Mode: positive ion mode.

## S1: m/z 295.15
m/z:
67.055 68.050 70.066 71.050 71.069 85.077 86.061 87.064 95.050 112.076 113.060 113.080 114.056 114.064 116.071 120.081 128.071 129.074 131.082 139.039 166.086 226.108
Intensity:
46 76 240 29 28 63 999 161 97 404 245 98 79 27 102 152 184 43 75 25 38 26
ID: By mass alone: 131.082 C5H11N2O2+, 128.071 C6H10NO2+, 116.071 C5H10NO2+, 114.056 C5H8NO2+, 113.060 C6H9O2+, 112.076 C6H10NO+, 95.050 C6H7O+, 85.077 C4H9N2+. No formula scored well. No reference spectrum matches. Retention time: 1.4 min.

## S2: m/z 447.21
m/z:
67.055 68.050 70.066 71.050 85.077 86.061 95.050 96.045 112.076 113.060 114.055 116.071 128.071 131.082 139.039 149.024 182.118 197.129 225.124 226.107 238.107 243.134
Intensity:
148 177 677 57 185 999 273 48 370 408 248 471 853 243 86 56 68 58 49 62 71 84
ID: By mass alone: 139.039 C7H7O3+, 131.082 C5H11N2O2+, 128.071 C6H10NO2+, 116.071 C5H10NO2+, 114.055 C5H8NO2+, 113.060 C6H9O2+, 112.076 C6H10NO+, 95.050 C6H7O+, 86.061 C4H8NO+, 85.077 C4H9N2+. No formula scored well. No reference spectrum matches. Retention time: 1.7 min.

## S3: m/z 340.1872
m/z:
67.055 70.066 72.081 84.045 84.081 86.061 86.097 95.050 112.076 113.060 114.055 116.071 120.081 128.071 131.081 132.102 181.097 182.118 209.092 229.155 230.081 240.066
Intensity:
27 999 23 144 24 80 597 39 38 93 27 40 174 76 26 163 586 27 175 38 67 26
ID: By mass alone: 132.102 C6H14NO2+, 128.071 C6H10NO2+, 120.081 C8H10N+, 113.060 C6H9O2+, 86.097 C5H12N+, 86.061 C4H8NO+, 84.045 C4H6NO+. Often a marker: 120.081 (phenylalanine immonium), 86.097 (leucine or isoleucine immonium); isomers are possible. No formula scored well. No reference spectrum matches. Retention time: 1.5 min.

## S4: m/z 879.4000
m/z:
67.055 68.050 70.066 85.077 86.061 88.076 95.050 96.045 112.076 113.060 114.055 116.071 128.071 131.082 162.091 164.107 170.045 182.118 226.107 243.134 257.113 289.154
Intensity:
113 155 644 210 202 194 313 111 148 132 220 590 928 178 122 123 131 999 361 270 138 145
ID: By mass alone: 164.107 C10H14NO+, 131.082 C5H11N2O2+, 128.071 C6H10NO2+, 116.071 C5H10NO2+, 114.055 C5H8NO2+, 113.060 C6H9O2+, 112.076 C6H10NO+, 96.045 C5H6NO+, 95.050 C6H7O+, 88.076 C4H10NO+, 86.061 C4H8NO+, 85.077 C4H9N2+. No formula scored well. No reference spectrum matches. Retention time: 1.6 min.

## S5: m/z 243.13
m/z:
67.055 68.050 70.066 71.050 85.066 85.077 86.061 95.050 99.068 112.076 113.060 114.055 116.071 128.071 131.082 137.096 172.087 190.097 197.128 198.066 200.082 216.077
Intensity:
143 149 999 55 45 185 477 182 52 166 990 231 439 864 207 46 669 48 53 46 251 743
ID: By mass alone: 131.082 C5H11N2O2+, 116.071 C5H10NO2+, 70.066 C4H8N+. Often a marker: 70.066 (proline immonium); isomers are possible. No formula scored well. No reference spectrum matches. Retention time: 1.8 min.

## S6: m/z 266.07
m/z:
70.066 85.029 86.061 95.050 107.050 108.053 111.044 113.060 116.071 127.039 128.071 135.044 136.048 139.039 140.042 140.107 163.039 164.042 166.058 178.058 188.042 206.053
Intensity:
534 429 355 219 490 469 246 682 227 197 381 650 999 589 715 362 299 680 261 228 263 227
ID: By mass alone: 128.071 C6H10NO2+, 127.039 C6H7O3+, 116.071 C5H10NO2+, 113.060 C6H9O2+, 111.044 C6H7O2+, 107.050 C7H7O+, 95.050 C6H7O+, 86.061 C4H8NO+, 85.029 C4H5O2+. No formula scored well. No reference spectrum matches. Retention time: 1.5 min.

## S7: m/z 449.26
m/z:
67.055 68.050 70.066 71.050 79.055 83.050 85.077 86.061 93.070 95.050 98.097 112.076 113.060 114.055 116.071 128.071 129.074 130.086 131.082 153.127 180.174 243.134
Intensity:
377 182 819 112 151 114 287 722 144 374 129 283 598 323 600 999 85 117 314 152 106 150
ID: By mass alone: 153.127 C10H17O+, 131.082 C5H11N2O2+, 130.086 C6H12NO2+, 128.071 C6H10NO2+, 116.071 C5H10NO2+, 114.055 C5H8NO2+, 113.060 C6H9O2+, 112.076 C6H10NO+, 98.097 C6H12N+, 95.050 C6H7O+, 93.070 C7H9+, 86.061 C4H8NO+, 85.077 C4H9N2+, 83.050 C5H7O+, 79.055 C6H7+, 71.050 C4H7O+, 70.066 C4H8N+, 68.050 C4H6N+. Often a marker: 70.066 (proline immonium); isomers are possible. No formula scored well. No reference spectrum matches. Retention time: 1.8 min.

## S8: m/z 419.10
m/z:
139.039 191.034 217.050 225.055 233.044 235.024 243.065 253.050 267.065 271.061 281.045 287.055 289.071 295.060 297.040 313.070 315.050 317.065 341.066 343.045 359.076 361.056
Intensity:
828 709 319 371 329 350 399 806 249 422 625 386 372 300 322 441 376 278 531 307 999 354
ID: By mass alone: 139.039 C7H7O3+. No formula scored well. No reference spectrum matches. Retention time: 1.4 min.

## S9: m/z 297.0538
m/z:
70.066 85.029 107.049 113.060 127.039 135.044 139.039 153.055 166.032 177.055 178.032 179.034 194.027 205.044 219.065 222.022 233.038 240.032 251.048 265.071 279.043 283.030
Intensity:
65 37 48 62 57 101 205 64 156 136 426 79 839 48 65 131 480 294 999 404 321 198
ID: By mass alone: 139.039 C7H7O3+, 127.039 C6H7O3+, 113.060 C6H9O2+. No formula scored well. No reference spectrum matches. Retention time: 1.6 min.

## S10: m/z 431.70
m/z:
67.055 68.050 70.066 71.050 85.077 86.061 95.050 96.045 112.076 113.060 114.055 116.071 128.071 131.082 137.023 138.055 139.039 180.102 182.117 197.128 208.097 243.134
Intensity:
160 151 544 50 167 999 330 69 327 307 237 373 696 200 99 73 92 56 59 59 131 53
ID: By mass alone: 138.055 C7H8NO2+, 131.082 C5H11N2O2+, 128.071 C6H10NO2+, 116.071 C5H10NO2+, 114.055 C5H8NO2+, 113.060 C6H9O2+, 112.076 C6H10NO+, 96.045 C5H6NO+, 95.050 C6H7O+, 86.061 C4H8NO+, 85.077 C4H9N2+, 70.066 C4H8N+. Often a marker: 70.066 (proline immonium); isomers are possible. No formula scored well. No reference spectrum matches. Retention time: 1.9 min.

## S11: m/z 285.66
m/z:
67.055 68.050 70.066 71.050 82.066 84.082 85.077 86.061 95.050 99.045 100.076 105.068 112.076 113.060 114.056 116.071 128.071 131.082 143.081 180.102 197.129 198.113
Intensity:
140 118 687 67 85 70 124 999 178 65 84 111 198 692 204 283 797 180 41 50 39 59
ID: By mass alone: 85.077 C4H9N2+, 84.082 C5H10N+. No formula scored well. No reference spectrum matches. Retention time: 1.4 min.

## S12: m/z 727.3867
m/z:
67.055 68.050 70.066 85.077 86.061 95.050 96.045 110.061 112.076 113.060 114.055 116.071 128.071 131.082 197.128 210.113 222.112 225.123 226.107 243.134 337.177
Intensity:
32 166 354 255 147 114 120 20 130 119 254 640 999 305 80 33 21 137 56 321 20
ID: By mass alone: 131.082 C5H11N2O2+, 128.071 C6H10NO2+, 116.071 C5H10NO2+, 114.055 C5H8NO2+, 113.060 C6H9O2+, 112.076 C6H10NO+, 96.045 C5H6NO+, 95.050 C6H7O+, 86.061 C4H8NO+, 85.077 C4H9N2+, 70.066 C4H8N+. Often a marker: 70.066 (proline immonium); isomers are possible. No formula scored well. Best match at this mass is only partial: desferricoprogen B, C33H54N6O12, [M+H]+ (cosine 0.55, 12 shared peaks). Retention time: 1.5 min.

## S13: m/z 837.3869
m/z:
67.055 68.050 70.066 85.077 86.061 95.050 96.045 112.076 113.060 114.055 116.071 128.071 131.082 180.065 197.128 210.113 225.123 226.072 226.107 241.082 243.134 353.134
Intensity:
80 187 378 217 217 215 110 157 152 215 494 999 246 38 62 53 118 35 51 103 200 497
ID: By mass alone: 131.082 C5H11N2O2+, 128.071 C6H10NO2+, 116.071 C5H10NO2+, 114.055 C5H8NO2+, 113.060 C6H9O2+, 112.076 C6H10NO+, 96.045 C5H6NO+, 95.050 C6H7O+, 86.061 C4H8NO+, 85.077 C4H9N2+. No formula scored well. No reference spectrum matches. Retention time: 1.7 min.

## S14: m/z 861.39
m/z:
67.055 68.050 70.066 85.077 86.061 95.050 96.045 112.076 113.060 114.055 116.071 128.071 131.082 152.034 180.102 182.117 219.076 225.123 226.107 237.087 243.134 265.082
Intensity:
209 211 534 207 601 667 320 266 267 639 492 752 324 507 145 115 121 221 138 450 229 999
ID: By mass alone: 131.082 C5H11N2O2+, 128.071 C6H10NO2+, 116.071 C5H10NO2+, 114.055 C5H8NO2+, 113.060 C6H9O2+, 112.076 C6H10NO+, 96.045 C5H6NO+, 95.050 C6H7O+, 86.061 C4H8NO+, 85.077 C4H9N2+, 70.066 C4H8N+, 68.050 C4H6N+, 67.055 C5H7+. Often a marker: 70.066 (proline immonium); isomers are possible. No formula scored well. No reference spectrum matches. Retention time: 1.9 min.

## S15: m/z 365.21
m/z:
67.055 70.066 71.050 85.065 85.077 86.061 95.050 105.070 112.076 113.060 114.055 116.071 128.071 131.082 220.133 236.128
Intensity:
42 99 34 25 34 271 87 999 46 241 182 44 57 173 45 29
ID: By mass alone: 131.082 C5H11N2O2+, 128.071 C6H10NO2+, 114.055 C5H8NO2+, 113.060 C6H9O2+, 105.070 C8H9+, 95.050 C6H7O+, 86.061 C4H8NO+, 70.066 C4H8N+. No formula scored well. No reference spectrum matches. Retention time: 1.9 min.

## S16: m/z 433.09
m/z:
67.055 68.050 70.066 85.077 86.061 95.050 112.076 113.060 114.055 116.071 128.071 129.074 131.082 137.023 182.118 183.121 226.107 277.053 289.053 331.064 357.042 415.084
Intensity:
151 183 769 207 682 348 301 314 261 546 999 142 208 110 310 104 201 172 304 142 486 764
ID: By mass alone: 137.023 C7H5O3+, 131.082 C5H11N2O2+, 128.071 C6H10NO2+, 116.071 C5H10NO2+, 114.055 C5H8NO2+, 113.060 C6H9O2+, 112.076 C6H10NO+, 95.050 C6H7O+, 86.061 C4H8NO+, 85.077 C4H9N2+, 70.066 C4H8N+. Often a marker: 70.066 (proline immonium); isomers are possible. No formula scored well. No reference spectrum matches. Retention time: 1.6 min.

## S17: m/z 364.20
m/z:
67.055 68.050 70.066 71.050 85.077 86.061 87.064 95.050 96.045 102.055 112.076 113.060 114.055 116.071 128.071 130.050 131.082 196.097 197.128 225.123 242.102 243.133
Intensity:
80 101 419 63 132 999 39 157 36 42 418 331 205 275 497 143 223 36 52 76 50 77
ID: By mass alone: 131.082 C5H11N2O2+, 130.050 C5H8NO3+, 128.071 C6H10NO2+, 116.071 C5H10NO2+, 114.055 C5H8NO2+, 113.060 C6H9O2+, 112.076 C6H10NO+, 95.050 C6H7O+, 86.061 C4H8NO+, 85.077 C4H9N2+, 71.050 C4H7O+, 70.066 C4H8N+. Often a marker: 70.066 (proline immonium); isomers are possible. No formula scored well. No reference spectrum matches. Retention time: 1.6 min.

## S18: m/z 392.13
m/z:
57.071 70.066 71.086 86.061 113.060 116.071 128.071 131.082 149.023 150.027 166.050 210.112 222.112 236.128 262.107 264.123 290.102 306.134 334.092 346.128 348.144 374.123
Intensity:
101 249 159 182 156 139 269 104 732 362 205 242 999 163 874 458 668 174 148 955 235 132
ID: By mass alone: 131.082 C5H11N2O2+, 128.071 C6H10NO2+, 116.071 C5H10NO2+, 113.060 C6H9O2+, 86.061 C4H8NO+, 71.086 C5H11+, 70.066 C4H8N+. Often a marker: 70.066 (proline immonium); isomers are possible. No formula scored well. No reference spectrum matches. Retention time: 1.9 min.

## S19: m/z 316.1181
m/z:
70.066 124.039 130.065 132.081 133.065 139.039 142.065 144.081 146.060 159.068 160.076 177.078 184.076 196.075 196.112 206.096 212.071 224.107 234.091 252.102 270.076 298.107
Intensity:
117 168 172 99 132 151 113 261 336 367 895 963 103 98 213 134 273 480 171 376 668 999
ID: By mass alone: 142.065 C10H8N+, 139.039 C7H7O3+, 133.065 C9H9O+, 132.081 C9H10N+, 130.065 C9H8N+, 124.039 C6H6NO2+, 70.066 C4H8N+. Often a marker: 130.065 (indole methylene); isomers are possible. No formula scored well. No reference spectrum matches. Retention time: 1.9 min.

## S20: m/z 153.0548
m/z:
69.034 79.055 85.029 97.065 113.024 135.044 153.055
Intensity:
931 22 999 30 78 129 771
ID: By mass alone: 113.024 C5H5O3+, 85.029 C4H5O2+. No formula scored well. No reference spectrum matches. Retention time: 1.7 min.

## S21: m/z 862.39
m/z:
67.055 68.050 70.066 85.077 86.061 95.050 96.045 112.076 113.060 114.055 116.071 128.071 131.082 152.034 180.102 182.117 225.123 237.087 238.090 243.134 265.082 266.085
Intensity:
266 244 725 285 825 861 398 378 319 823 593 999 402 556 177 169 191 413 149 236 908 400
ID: By mass alone: 131.082 C5H11N2O2+, 128.071 C6H10NO2+, 116.071 C5H10NO2+, 114.055 C5H8NO2+, 113.060 C6H9O2+, 112.076 C6H10NO+, 96.045 C5H6NO+, 95.050 C6H7O+, 86.061 C4H8NO+, 85.077 C4H9N2+, 70.066 C4H8N+, 67.055 C5H7+. Often a marker: 70.066 (proline immonium); isomers are possible. No formula scored well. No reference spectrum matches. Retention time: 1.9 min.

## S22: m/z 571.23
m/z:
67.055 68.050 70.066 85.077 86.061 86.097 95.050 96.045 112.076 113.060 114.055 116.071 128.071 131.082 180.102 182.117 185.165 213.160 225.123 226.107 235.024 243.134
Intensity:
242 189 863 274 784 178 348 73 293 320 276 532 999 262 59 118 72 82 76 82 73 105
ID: By mass alone: 131.082 C5H11N2O2+, 128.071 C6H10NO2+, 116.071 C5H10NO2+, 114.055 C5H8NO2+, 113.060 C6H9O2+, 112.076 C6H10NO+, 96.045 C5H6NO+, 95.050 C6H7O+, 86.097 C5H12N+, 86.061 C4H8NO+, 85.077 C4H9N2+, 70.066 C4H8N+, 68.050 C4H6N+, 67.055 C5H7+. Often a marker: 86.097 (leucine or isoleucine immonium), 70.066 (proline immonium); isomers are possible. No formula scored well. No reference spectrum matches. Retention time: 1.7 min.

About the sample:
Source: Penicillium sp.
MS platform: Q-Exactive Plus
Preparation in this study: Q-Exactive Plus, data-dependent MS2, positive mode.
Method: Q-Exactive Plus, ddMS2, positive mode
Medium: potato dextrose broth, SPE-depleted
Data set: Penicillium sp SPE DepletedMedia
Keywords: Penicillium
